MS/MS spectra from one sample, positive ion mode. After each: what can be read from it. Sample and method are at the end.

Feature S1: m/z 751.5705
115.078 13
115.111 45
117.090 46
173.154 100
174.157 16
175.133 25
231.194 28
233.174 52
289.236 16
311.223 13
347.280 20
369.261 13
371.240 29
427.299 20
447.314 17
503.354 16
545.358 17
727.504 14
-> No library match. No formula scored well. tR 551 s.

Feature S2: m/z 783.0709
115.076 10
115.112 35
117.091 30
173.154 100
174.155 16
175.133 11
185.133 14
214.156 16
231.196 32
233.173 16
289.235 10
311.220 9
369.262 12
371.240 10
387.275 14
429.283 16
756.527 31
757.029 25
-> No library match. No formula scored well. Fragments with one fitting formula: 117.091 C6H13O2+, 115.112 C7H15O+, 115.076 C6H11O2+. tR 562 s.

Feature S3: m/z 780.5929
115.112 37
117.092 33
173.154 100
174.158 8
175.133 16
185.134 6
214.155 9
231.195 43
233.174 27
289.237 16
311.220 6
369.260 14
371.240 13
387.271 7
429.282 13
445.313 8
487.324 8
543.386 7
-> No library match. No formula scored well. Fragments with one fitting formula: 117.092 C6H13O2+, 115.112 C7H15O+. tR 564 s.

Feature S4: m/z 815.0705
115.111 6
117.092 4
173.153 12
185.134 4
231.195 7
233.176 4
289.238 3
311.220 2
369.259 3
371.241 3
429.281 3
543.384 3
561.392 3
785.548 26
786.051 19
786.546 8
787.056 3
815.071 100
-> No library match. No formula scored well. Fragments with one fitting formula: 117.092 C6H13O2+. tR 572 s.

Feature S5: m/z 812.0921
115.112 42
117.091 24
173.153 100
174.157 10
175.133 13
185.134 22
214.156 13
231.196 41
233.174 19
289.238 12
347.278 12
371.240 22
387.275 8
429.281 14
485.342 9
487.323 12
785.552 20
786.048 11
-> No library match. No formula scored well. Fragments with one fitting formula: 117.091 C6H13O2+, 115.112 C7H15O+. tR 573 s.

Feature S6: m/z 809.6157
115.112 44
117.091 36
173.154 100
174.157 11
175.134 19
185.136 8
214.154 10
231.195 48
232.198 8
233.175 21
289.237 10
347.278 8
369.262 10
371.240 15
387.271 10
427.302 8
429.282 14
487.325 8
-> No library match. No formula scored well. Fragments with one fitting formula: 117.091 C6H13O2+, 115.112 C7H15O+. tR 575 s.

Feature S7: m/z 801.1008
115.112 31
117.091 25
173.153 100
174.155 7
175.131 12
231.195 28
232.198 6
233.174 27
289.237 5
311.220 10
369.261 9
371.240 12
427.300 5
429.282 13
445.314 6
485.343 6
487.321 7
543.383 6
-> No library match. No formula scored well. Fragments with one fitting formula: 117.091 C6H13O2+, 115.112 C7H15O+. tR 580 s.

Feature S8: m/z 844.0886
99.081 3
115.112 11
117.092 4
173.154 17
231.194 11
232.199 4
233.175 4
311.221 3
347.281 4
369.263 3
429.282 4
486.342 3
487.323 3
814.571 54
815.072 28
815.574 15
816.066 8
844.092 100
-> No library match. No formula scored well. Fragments with one fitting formula: 115.112 C7H15O+, 99.081 C6H11O+. tR 583 s.

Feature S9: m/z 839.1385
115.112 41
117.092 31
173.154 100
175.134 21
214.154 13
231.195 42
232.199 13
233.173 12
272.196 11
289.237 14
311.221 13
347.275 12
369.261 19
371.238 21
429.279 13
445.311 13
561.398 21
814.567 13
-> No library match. No formula scored well. Fragments with one fitting formula: 117.092 C6H13O2+. tR 584 s.

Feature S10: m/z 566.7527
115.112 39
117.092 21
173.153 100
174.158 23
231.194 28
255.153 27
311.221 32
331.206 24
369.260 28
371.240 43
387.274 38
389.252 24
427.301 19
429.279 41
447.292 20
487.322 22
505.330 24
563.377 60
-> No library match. No formula scored well. Fragments with one fitting formula: 117.092 C6H13O2+, 115.112 C7H15O+. tR 591 s.

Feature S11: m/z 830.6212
115.112 32 C7H15O+
117.091 31 C6H13O2+
173.153 100
174.157 14
175.132 13
231.195 33 C13H27O3+
233.174 26 C12H25O4+
255.155 7
289.238 11 C16H33O4+
311.219 11
369.259 12 C28H33+
371.240 10
387.272 14
427.299 6 C31H39O+
429.280 13
543.384 12
561.396 7
675.462 6
-> Ion formula probably C42H88NO14+. This spectrum alone may not be enough to confirm it. (p = 0.57). tR 593 s.
Chance of each structure for C42H84O14 [M+NH4]+: CCCCCCCCCCCCCCCCCC(=O)OCCOCCOCCOCCOCCOCCOCCOCCOCCOCCOCCOCCO: 28% | CCCCCCCCC(CCCCCCCC)C(=O)OCCOCCOCCOCCOCCOCCOCCOCCOCCOCCOCCOCCO: 3% | not listed: 69%

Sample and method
Species: Homo sapiens
Mass spectrometer: maXis
Time: clinic visit
Side: Right
Clinical group: transplant recipients, chronic illness
Treatment: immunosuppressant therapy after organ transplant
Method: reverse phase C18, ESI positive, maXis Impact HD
Material: axilla skin swab
Extract: methanol 100%
Project: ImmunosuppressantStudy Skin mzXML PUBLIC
